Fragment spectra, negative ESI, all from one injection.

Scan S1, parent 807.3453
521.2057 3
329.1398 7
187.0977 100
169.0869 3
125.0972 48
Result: Tentative composition C40H55O17-. CE 27.5.
Fragment ions: 125.0972 = C8H13O-; 187.0977 = C9H15O4-; 329.1398 = C19H21O5-

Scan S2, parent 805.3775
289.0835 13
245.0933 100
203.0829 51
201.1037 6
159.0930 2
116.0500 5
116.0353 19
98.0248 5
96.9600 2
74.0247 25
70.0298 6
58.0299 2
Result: Low-mass fragments fit 116.0500 C8H6N-, 116.0353 C4H6NO3-, 98.0248 C4H4NO2-, 74.0247 C2H4NO2-, 70.0298 C3H4NO-. Possible markers: 74.0247 (glycinate). CE 27.5.

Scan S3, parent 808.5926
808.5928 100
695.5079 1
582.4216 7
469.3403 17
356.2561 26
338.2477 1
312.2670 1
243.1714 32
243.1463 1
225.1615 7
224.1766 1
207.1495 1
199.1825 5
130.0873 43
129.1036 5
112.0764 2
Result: Tentative composition C42H78N7O8-. CE 27.5.
Structure candidates for C42H79N7O8 [M-H]-, most likely first: CC(C)CC(N)C(=O)NC(CC(C)C)C(=O)NC(CC(C)C)C(=O)NC(CC(C)C)C(=O)NC(CC(C)C)C(=O)NC(CC(C)C)C(=O)NC(CC(C)C)C(=O)O: 0.45; something else: 0.55
Fragment ions: 112.0764 = C6H10NO-; 129.1036 = C6H13N2O-; 130.0873 = C6H12NO2-; 199.1825 = C11H23N2O-; 225.1615 = C12H21N2O2-; 243.1714 = C12H23N2O3-; 469.3403 = C24H45N4O5-; 808.5928 = C42H78N7O8- precursor

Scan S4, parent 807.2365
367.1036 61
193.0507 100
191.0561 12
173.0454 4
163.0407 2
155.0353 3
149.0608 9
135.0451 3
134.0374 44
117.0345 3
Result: Tentative composition C37H43O20-. CE 27.5.
Fragment ions: 134.0374 = C8H6O2-•; 149.0608 = C9H9O2-; 173.0454 = C7H9O5-; 191.0561 = C7H11O6-; 193.0507 = C10H9O4-; 367.1036 = C17H19O9-

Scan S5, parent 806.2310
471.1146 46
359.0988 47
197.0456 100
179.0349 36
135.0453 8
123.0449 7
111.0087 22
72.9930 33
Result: Low-mass fragments fit 111.0087 C5H3O3-, 72.9930 C2HO3-. CE 27.5.

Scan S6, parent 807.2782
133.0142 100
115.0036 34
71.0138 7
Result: Low-mass fragments fit 115.0036 C4H3O4-, 71.0138 C3H3O2-. CE 27.5.

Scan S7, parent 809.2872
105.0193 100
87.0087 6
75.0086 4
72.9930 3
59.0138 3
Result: Low-mass fragments fit 105.0193 C3H5O4-, 87.0087 C3H3O3-. CE 27.5.

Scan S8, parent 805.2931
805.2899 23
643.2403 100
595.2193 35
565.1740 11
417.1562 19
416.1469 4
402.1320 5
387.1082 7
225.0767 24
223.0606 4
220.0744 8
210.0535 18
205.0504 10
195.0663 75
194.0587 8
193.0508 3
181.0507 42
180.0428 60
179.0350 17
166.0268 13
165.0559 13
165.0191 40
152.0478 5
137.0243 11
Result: [M-H]- of C39H50O18; a weak lead is COc1cc(C(O)C(CO)Oc2c(OC)cc(C3OCC4C(c5cc(OC)c(OC6OC(CO)C(O)C(O)C6O)c(OC)c5)OCC34)cc2OC)cc(OC)c1O or something close to it. Likely class: Lignan glycosides. CE 27.5.
Fragment ions: 137.0243 = C7H5O3-; 165.0191 = C8H5O4-; 165.0559 = C9H9O3-; 166.0268 = C8H6O4-•; 179.0350 = C9H7O4-; 180.0428 = C9H8O4-•; 181.0507 = C9H9O4-; 195.0663 = C10H11O4-; 205.0504 = C11H9O4-; 210.0535 = C10H10O5-•; 225.0767 = C11H13O5-; 387.1082 = C20H19O8-; 417.1562 = C22H25O8-; 565.1740 = C30H29O11-; 595.2193 = C32H35O11-; 643.2403 = C33H39O13- (C6H10O5 lost); 805.2899 = C39H49O18- precursor

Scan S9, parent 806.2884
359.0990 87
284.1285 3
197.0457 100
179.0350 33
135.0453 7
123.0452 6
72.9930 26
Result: Low-mass fragments fit 123.0452 C7H7O2-, 72.9930 C2HO3-. CE 27.5.

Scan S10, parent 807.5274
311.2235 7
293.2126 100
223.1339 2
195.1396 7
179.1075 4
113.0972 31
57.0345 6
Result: Low-mass fragments fit 113.0972 C7H13O-, 57.0345 C3H5O-. CE 27.5.

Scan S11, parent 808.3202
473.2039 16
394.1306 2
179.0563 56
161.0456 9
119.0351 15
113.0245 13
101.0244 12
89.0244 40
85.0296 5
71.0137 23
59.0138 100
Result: Low-mass fragments fit 119.0351 C4H7O4-, 113.0245 C5H5O3-, 101.0244 C4H5O3-, 89.0244 C3H5O3-, 71.0137 C3H3O2-, 59.0138 C2H3O2-. Possible markers: 89.0244 (lactate). CE 27.5.

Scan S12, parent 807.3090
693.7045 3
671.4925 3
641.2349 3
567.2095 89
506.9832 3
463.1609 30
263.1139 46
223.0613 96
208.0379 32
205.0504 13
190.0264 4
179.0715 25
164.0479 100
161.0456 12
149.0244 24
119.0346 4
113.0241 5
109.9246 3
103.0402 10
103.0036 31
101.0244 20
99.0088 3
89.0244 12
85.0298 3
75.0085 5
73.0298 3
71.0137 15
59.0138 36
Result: Low-mass fragments fit 103.0402 C4H7O3-, 103.0036 C3H3O4-, 101.0244 C4H5O3-, 89.0244 C3H5O3-, 71.0137 C3H3O2-, 59.0138 C2H3O2-. CE 27.5.

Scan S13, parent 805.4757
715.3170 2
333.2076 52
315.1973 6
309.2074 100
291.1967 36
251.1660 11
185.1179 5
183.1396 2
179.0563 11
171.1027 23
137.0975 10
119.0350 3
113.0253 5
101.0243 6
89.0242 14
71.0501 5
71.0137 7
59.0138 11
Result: Low-mass fragments fit 171.1027 C9H15O3-, 137.0975 C9H13O-, 101.0243 C4H5O3-, 89.0242 C3H5O3-, 71.0501 C4H7O-, 71.0137 C3H3O2-, 59.0138 C2H3O2-. CE 27.5.

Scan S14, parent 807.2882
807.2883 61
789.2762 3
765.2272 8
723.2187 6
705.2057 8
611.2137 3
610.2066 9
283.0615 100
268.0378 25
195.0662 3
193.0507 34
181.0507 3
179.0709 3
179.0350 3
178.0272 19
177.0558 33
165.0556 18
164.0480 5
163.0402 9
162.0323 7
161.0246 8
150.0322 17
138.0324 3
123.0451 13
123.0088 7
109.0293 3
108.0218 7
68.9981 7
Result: Tentative composition C42H47O16-. CE 27.5.
Fragment ions: 68.9981 = C3HO2-; 123.0451 = C7H7O2-; 150.0322 = C8H6O3-•; 161.0246 = C9H5O3-; 163.0402 = C9H7O3-; 165.0556 = C9H9O3-; 177.0558 = C10H9O3-; 178.0272 = C9H6O4-•; 193.0507 = C10H9O4-; 268.0378 = C15H8O5-•; 283.0615 = C16H11O5-; 807.2883 = C42H47O16- precursor

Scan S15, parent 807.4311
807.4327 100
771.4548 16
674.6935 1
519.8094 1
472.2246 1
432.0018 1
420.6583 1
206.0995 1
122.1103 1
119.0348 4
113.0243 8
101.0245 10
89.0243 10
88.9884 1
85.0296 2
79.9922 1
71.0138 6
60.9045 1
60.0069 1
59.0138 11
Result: Mass differences fit HCl to 771.4548. Low-mass fragments fit 113.0243 C5H5O3-, 101.0245 C4H5O3-, 89.0243 C3H5O3-, 85.0296 C4H5O2-, 71.0138 C3H3O2-, 59.0138 C2H3O2-. Possible markers: 113.0243 (hexuronic acid or hexose fragment), 89.0243 (lactate). CE 27.5.

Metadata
Organism listed for the study: Coptis chinensis
Acquired on: Q Exactive
Data set: Reference metabolome of Coptis chinensis, several tissues, redundant spectra removed
